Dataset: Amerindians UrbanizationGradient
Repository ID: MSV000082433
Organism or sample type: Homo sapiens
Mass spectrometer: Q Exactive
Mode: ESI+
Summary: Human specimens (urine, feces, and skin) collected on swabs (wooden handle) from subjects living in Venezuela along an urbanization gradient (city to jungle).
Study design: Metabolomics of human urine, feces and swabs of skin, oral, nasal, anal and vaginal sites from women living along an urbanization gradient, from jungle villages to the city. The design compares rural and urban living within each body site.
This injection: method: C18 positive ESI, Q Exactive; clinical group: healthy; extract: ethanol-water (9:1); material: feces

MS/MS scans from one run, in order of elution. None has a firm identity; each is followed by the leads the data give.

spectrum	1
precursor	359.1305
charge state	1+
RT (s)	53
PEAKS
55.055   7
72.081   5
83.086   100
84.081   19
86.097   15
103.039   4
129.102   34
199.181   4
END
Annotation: Low-mass fragments fit 86.097 C5H12N+, 84.081 C5H10N+, 83.086 C6H11+, 55.055 C4H7+.

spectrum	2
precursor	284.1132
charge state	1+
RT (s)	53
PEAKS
67.055   5 C5H7+
70.066   5 C4H8N+
72.081   6 C4H10N+
85.065   31 C5H9O+ (loss of C8H9NO5)
86.097   5 C5H12N+ (loss of C8H6O6)
89.060   23 C4H9O2+ (loss of C9H9NO4)
112.039   7 C5H6NO2+ (loss of C8H12O4)
133.086   20 C6H13O3+ (loss of C7H5NO3)
140.034   89 C6H6NO3+ (loss of C7H12O3)
154.050   100 C7H8NO3+ (loss of C6H10O3)
154.085   5
200.992   7
239.149   30
284.113   50 C13H18NO6+ precursor
END
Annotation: Best ion formula, uncertain: C13H18NO6+.

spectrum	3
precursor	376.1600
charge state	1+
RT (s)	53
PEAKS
69.070   11 C5H9+
70.065   19
72.081   10
83.086   12 C6H11+
84.045   9
84.081   17
86.097   30
100.112   45
102.055   11
116.071   10
132.102   11
197.095   100 C14H13O+ (loss of C2H13NO8)
216.098   11
315.145   11 C15H23O7+ (loss of CH3NO2)
END
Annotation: Composition C16H26NO9+; not identified further. A better scan would help confirm this.

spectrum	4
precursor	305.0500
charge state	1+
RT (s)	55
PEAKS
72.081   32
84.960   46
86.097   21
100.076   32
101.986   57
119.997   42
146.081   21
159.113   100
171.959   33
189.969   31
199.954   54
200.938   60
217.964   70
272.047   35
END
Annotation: Low-mass fragments fit 86.097 C5H12N+, 72.081 C4H10N+.

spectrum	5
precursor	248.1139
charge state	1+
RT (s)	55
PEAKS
56.050   4 C3H6N+ (loss of C8H8N4O2)
60.045   2 C2H6NO+ (loss of C9H8N4O)
70.065   3 C4H8N+ (loss of C7H6N4O2)
72.081   5 C4H10N+ (loss of C7H4N4O2)
104.053   8
116.071   13 C5H10NO2+ (loss of C6H4N4)
118.086   4
144.081   3
158.060   2
201.102   5
215.080   3 C10H9N5O+•
217.096   3 C10H11N5O+•
230.104   14 C11H12N5O+ (loss of H2O)
248.114   100 C11H14N5O2+ precursor
END
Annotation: Best ion formula, uncertain: C11H14N5O2+.

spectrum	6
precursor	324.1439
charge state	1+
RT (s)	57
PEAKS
70.066   6 C4H8N+
84.081   18 C5H10N+
86.097   4
101.986   4
120.081   8 C8H10N+
130.086   100 C6H12NO2+ (loss of C10H10O4)
195.065   22 C10H11O4+ (loss of C6H11NO2)
199.954   6
200.938   4
207.113   4
217.965   8
218.954   5
301.033   8
324.146   18 C16H22NO6+ precursor
END
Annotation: C16H22NO6+; most likely C16H21NO6 as [M+H]+. No structure assigned.

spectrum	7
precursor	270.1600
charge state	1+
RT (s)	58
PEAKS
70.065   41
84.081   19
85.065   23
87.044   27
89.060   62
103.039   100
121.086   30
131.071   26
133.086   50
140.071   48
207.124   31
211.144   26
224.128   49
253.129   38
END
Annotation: Low-mass fragments fit 84.081 C5H10N+, 70.065 C4H8N+.

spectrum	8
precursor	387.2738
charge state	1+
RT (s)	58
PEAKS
60.056   13
70.065   47 C4H8N+
72.081   12 C4H10N+
84.081   8 C5H10N+
86.097   14 C5H12N+
112.087   15 C5H10N3+
140.082   7 C6H10N3O+
157.109   11 C6H13N4O+
169.134   14 C9H17N2O+
211.156   31 C10H19N4O+ (loss of C7H16N2O3)
257.160   9 C11H21N4O3+ (loss of C6H14N2O)
274.187   19 C11H24N5O3+ (loss of C6H11NO)
370.245   9 C17H32N5O4+ (loss of NH3)
387.272   100 C17H35N6O4+ precursor
END
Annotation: C17H35N6O4+; most likely C17H34N6O4 as [M+H]+. No structure assigned. Likely class: Polypeptides.
Chance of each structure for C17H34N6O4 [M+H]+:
- Arg-Val-Ile, CCC(C)C(NC(=O)C(NC(=O)C(N)CCCN=C(N)N)C(C)C)C(=O)O, p=0.17
- Arg-Val-Leu, CC(C)CC(NC(=O)C(NC(=O)C(N)CCCN=C(N)N)C(C)C)C(=O)O, p=0.09
- not listed, p=0.74

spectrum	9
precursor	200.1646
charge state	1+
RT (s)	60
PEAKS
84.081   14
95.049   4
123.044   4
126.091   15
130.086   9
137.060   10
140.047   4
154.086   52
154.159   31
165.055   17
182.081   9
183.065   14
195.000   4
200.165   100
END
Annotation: C11H22NO2+; most likely C11H21NO2 as [M+H]+. No structure assigned.

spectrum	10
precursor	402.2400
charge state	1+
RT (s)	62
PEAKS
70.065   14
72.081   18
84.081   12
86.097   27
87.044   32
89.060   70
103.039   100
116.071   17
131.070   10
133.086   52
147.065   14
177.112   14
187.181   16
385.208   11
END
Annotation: Low-mass fragments fit 116.071 C5H10NO2+, 103.039 C4H7O3+, 89.060 C4H9O2+, 87.044 C4H7O2+, 86.097 C5H12N+, 84.081 C5H10N+, 72.081 C4H10N+, 70.065 C4H8N+.

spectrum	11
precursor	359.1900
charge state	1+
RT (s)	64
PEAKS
70.065   10 C4H8N+
84.081   7 C5H10N+
86.097   27 C5H12N+
87.044   5 C4H7O2+
89.060   12 C4H9O2+
103.039   17 C4H7O3+
116.071   6 C5H10NO2+
129.102   11 C6H13N2O+
133.086   7 C6H13O3+
199.180   7 C11H23N2O+ (loss of C4H4N2O5)
267.182   7
295.176   11 C14H23N4O3+ (loss of CH2O2 + H2O)
313.186   34 C14H25N4O4+ (loss of CH2O2)
359.192   100 C15H27N4O6+ precursor
END
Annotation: Best ion formula, uncertain: C15H27N4O6+.

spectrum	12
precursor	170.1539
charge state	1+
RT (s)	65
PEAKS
69.070   50 C5H9+ (loss of C5H11NO)
83.086   46 C6H11+ (loss of C4H9NO)
84.081   84 C5H10N+ (loss of C5H10O)
86.097   100 C5H12N+ (loss of C5H8O)
109.065   69
111.044   49
123.081   57
124.076   96
125.060   65
126.091   82 C7H12NO+ (loss of C3H8)
128.071   54
151.087   81
152.070   56
170.154   84 C10H20NO+ precursor
END
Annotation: C10H20NO+; most likely C10H19NO as [M+H]+. No structure assigned.

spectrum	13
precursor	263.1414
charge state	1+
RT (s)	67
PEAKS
69.070   4 C5H9+ (loss of C6H14N2O3S)
70.066   8 C4H8N+ (loss of C7H15NO3S)
86.097   100 C5H12N+ (loss of C6H11NO3S)
104.053   5 C4H10NS+ (loss of C7H13NO3)
150.059   14 C5H12NO2S+ (loss of C6H11NO)
245.092   5
263.139   13
END
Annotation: C11H23N2O3S+; most likely C11H22N2O3S as [M+H]+. No structure assigned. Likely class: Carboxylic acids and derivatives.
Chance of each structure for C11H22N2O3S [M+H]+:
- Leu-met, CSCCC(NC(=O)C(N)CC(C)C)C(=O)O, p=0.17
- H-Ile-Met-OH, CCC(C)C(N)C(=O)NC(CCSC)C(=O)O, p=0.07
- not listed, p=0.76

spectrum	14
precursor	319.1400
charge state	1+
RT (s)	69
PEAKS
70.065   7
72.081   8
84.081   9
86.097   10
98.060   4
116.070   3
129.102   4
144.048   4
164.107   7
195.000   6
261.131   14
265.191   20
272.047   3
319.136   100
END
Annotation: Low-mass fragments fit 116.070 C5H10NO2+, 86.097 C5H12N+, 84.081 C5H10N+, 72.081 C4H10N+, 70.065 C4H8N+.

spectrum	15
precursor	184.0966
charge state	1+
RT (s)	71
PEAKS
84.960   47
95.086   28 C7H11+ (loss of C2H3NO3)
96.081   31 C6H10N+ (loss of C3H4O3)
112.039   19 C5H6NO2+ (loss of C4H8O)
113.964   52
123.081   27 C8H11O+ (loss of CH3NO2)
124.076   69 C7H10NO+ (loss of C2H4O2)
125.060   20 C7H9O2+ (loss of C2H5NO)
131.974   25
138.091   91 C8H12NO+ (loss of CH2O2)
140.107   19 C8H14NO+ (loss of CO2)
155.118   100
166.086   75 C9H12NO2+ (loss of H2O)
184.097   64 C9H14NO3+ precursor
END
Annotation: C9H14NO3+; most likely C9H13NO3 as [M+H]+. No structure assigned.

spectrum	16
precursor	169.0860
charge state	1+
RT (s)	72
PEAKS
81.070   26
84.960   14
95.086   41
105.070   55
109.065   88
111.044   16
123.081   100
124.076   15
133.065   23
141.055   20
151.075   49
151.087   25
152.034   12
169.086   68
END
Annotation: Neutral losses: H2O to 151.075, CH2O2 to 123.081, C2H4O2 to 109.065, CH2O2 + H2O to 105.070. Low-mass fragments fit 105.070 C8H9+, 95.086 C7H11+, 81.070 C6H9+.

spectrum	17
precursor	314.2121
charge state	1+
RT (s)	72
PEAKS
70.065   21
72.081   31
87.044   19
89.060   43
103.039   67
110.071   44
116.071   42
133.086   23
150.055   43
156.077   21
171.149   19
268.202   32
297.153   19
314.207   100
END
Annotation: Low-mass fragments fit 116.071 C5H10NO2+, 103.039 C4H7O3+, 89.060 C4H9O2+, 87.044 C4H7O2+, 72.081 C4H10N+, 70.065 C4H8N+.

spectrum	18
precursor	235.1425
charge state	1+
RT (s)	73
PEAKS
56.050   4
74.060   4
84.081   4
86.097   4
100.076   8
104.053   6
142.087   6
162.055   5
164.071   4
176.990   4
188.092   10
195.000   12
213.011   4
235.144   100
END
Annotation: Best ion formula, uncertain: C13H19N2O2+. A better scan would help confirm this.

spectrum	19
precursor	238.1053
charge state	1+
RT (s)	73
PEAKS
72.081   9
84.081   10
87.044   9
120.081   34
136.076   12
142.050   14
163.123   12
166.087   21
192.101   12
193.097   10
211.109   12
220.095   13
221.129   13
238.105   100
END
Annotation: Neutral losses: H2O to 220.095. Low-mass fragments fit 142.050 C6H8NO3+, 87.044 C4H7O2+, 84.081 C5H10N+, 72.081 C4H10N+.

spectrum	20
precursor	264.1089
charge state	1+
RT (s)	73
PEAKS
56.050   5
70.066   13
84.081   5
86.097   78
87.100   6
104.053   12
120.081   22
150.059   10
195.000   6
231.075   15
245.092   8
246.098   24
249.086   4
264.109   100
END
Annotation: Neutral losses: H2O to 246.098. Low-mass fragments fit 120.081 C8H10N+, 86.097 C5H12N+, 84.081 C5H10N+, 70.066 C4H8N+, 56.050 C3H6N+. Tentative formulas, best first: C11H22NO2S2+ (84% of fragment height).

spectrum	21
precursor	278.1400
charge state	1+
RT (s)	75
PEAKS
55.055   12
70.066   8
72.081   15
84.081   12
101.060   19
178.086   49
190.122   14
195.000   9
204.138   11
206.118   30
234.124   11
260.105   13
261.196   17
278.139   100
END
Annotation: Low-mass fragments fit 84.081 C5H10N+, 72.081 C4H10N+, 70.066 C4H8N+, 55.055 C4H7+. Tentative formulas, best first: C15H20NO4+ (82% of fragment height).

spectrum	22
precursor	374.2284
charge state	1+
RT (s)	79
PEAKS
70.066   3
84.081   4 C5H10N+
86.097   100 C5H12N+
129.102   3
130.050   6 C5H8NO3+
144.081   39 C10H10N+
145.085   6
147.077   10 C5H11N2O3+
148.060   7 C5H10NO4+
161.107   8 C10H13N2+
195.149   9 C11H19N2O+ (loss of C6H13NO5)
199.181   41 C11H23N2O+ (loss of C6H9NO5)
227.176   16 C12H23N2O2+ (loss of C5H9NO4)
261.144   8 C11H21N2O5+ (loss of C6H11NO)
END
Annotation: Tentatively Ile-Ile-Glu, CCC(C)C(N)C(=O)NC(C(=O)NC(CCC(=O)O)C(=O)O)C(C)CC or a related isomer (C17H31N3O6, [M+H]+).
Chance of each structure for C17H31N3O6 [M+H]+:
- Ile-Ile-Glu, CCC(C)C(N)C(=O)NC(C(=O)NC(CCC(=O)O)C(=O)O)C(C)CC, p=0.16
- Leu-Leu-Glu, CC(C)CC(N)C(=O)NC(CC(C)C)C(=O)NC(CCC(=O)O)C(=O)O, p=0.10
- Ile-Leu-Glu, CCC(C)C(N)C(=O)NC(CC(C)C)C(=O)NC(CCC(=O)O)C(=O)O, p=0.07
- Leu-Ile-Glu, CCC(C)C(NC(=O)C(N)CC(C)C)C(=O)NC(CCC(=O)O)C(=O)O, p=0.05
- not listed, p=0.62

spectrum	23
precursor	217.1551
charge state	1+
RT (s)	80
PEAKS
55.055   6 C4H7+ (loss of C6H14N2O3)
72.081   100 C4H10N+ (loss of C6H11NO3)
86.097   11 C5H12N+ (loss of C5H9NO3)
118.086   21 C5H12NO2+ (loss of C5H9NO)
154.123   16 C9H16NO+ (loss of CH5NO2)
156.102   10 C8H14NO2+ (loss of C2H7NO)
158.118   6 C8H16NO2+ (loss of C2H5NO)
170.118   3
171.149   3
172.133   17 C9H18NO2+ (loss of CH3NO)
174.113   4 C8H16NO3+ (loss of C2H5N)
183.102   10
217.155   25 C10H21N2O3+ precursor
END
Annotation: C10H21N2O3+; most likely C10H20N2O3 as [M+H]+. No structure assigned. Likely class: Carboxylic acids and derivatives. A better scan would help confirm this.

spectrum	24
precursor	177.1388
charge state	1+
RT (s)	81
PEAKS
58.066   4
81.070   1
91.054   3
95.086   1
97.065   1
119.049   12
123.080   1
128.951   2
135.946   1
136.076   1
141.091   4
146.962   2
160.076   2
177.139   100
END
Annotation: Best ion formula, uncertain: C11H17N2+. This ion alone may not settle the call.

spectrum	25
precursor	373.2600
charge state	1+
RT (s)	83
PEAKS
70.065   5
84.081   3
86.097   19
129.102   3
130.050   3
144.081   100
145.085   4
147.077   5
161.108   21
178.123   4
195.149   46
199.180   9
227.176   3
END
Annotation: Low-mass fragments fit 161.108 C10H13N2+, 144.081 C10H10N+, 86.097 C5H12N+. Tentative formulas, best first: C21H33N4O2+ (85% of fragment height).

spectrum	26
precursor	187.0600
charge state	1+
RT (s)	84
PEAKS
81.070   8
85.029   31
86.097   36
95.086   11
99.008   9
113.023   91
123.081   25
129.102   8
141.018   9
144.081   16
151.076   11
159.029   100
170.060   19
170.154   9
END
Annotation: Neutral losses: C2H4 to 159.029. Low-mass fragments fit 113.023 C5H5O3+, 99.008 C4H3O3+, 85.029 C4H5O2+, 81.070 C6H9+.

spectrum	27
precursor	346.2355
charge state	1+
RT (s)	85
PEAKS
70.065   4 C4H8N+
72.081   14 C4H10N+
86.097   100 C5H12N+
116.071   3
144.081   14 C10H10N+
199.181   43 C11H23N2O+ (loss of C5H9NO4)
201.123   5 C9H17N2O3+ (loss of C7H15NO2)
215.139   5 C10H19N2O3+ (loss of C6H13NO2)
227.176   14 C12H23N2O2+ (loss of C4H9NO3)
229.119   6 C10H17N2O4+ (loss of C6H15NO)
233.150   4 C10H21N2O4+ (loss of C6H11NO)
END
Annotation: Tentatively Leu-Leu-Thr, CC(C)CC(N)C(=O)NC(CC(C)C)C(=O)NC(C(=O)O)C(C)O or a related isomer (C16H31N3O5, [M+H]+). Likely class: Polypeptides.

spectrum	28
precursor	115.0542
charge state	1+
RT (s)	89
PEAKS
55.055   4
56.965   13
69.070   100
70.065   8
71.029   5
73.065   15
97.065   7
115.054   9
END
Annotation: Composition C9H7+; not identified further. This ion alone may not settle the call. Some main peaks are unassigned, so the spectrum may be mixed.

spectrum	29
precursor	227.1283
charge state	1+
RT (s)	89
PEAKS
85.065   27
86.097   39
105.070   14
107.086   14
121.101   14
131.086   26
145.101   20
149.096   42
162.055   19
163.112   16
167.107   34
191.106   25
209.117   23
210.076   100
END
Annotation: Neutral losses: 2 H2O to 191.106, C2H4O2 to 167.107, CH2O2 + H2O to 163.112. Low-mass fragments fit 107.086 C8H11+, 105.070 C8H9+, 86.097 C5H12N+.
